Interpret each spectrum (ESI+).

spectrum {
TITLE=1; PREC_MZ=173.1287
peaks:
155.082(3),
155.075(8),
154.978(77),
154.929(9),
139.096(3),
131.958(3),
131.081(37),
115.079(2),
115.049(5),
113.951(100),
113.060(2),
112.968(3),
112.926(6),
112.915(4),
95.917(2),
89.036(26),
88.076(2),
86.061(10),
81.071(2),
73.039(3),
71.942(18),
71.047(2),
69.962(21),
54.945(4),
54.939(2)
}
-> Tentative composition C8H17N2O2+. Some main peaks are unassigned, so the spectrum may be mixed. Elutes at 85 s.

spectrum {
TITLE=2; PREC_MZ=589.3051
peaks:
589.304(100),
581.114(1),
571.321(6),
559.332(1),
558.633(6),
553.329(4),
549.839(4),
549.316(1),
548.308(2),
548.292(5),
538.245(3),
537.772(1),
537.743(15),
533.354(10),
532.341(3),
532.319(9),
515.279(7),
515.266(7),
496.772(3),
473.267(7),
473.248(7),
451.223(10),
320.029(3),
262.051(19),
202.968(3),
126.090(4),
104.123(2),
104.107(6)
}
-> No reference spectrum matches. No formula scored well. Mass differences fit HCl to 553.329. Small ions: 104.107 C5H14NO+. Elutes at 117 s.

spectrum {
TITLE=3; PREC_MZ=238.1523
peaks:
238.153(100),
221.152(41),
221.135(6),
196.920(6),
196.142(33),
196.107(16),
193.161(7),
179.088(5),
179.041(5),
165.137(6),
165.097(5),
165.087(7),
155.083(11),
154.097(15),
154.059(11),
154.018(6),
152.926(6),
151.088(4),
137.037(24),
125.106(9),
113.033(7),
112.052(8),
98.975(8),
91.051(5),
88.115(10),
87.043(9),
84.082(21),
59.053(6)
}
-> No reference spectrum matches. No formula scored well. Mass differences fit C2H2O to 196.142. Small ions: 87.043 C4H7O2+, 84.082 C5H10N+. Elutes at 128 s.

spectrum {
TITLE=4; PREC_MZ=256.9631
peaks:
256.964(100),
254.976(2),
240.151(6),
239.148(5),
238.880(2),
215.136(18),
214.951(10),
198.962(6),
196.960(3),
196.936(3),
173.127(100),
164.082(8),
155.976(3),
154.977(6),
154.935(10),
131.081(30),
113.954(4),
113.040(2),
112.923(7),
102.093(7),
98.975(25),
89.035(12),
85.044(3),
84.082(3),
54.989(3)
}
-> Likely inorganic or metal-containing ion. Elutes at 128 s.

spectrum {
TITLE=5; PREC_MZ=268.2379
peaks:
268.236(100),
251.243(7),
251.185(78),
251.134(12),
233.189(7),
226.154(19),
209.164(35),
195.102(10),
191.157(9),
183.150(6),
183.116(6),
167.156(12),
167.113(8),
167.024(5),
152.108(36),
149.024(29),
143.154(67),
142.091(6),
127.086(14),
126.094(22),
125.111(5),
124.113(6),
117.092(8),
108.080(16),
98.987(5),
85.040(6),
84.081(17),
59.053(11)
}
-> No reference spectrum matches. No formula scored well. Mass differences fit C3H9N to 209.164. Small ions: 143.154 C8H19N2+, 85.040 C3H5N2O+, 84.081 C5H10N+. Elutes at 134 s.

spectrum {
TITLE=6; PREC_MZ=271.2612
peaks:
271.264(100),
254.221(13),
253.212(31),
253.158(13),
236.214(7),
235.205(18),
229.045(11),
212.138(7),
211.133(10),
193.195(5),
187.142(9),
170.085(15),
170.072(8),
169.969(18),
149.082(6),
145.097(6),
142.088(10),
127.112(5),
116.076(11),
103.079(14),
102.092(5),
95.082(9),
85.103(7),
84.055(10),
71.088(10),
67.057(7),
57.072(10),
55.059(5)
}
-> Tentative composition C17H35O2+. A better scan would help confirm this. Elutes at 193 s.

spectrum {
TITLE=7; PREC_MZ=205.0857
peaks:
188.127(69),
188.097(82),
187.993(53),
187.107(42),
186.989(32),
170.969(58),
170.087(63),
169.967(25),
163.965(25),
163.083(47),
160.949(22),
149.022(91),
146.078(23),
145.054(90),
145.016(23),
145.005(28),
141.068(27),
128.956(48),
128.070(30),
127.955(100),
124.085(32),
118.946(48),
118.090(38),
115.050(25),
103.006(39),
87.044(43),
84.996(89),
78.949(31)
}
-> Tentative composition C12H13O3+. The call may need more than this one scan. Some main peaks are unassigned, so the spectrum may be mixed. Elutes at 305 s.

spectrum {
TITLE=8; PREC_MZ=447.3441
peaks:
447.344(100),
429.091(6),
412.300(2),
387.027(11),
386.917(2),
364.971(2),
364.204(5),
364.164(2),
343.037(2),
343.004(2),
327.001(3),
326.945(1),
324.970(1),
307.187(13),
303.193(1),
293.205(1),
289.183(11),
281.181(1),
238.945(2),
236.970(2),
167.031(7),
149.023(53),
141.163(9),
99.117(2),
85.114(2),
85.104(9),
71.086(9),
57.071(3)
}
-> Tentative composition C28H47O4+. Elutes at 324 s.
Annotated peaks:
- 447.344: C28H47O4+ (precursor)
- 149.023: C8H5O3+
- 141.163: C10H21+
- 99.117: C7H15+
- 71.086: C5H11+

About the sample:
Species named by the depositors: Homo sapiens
Study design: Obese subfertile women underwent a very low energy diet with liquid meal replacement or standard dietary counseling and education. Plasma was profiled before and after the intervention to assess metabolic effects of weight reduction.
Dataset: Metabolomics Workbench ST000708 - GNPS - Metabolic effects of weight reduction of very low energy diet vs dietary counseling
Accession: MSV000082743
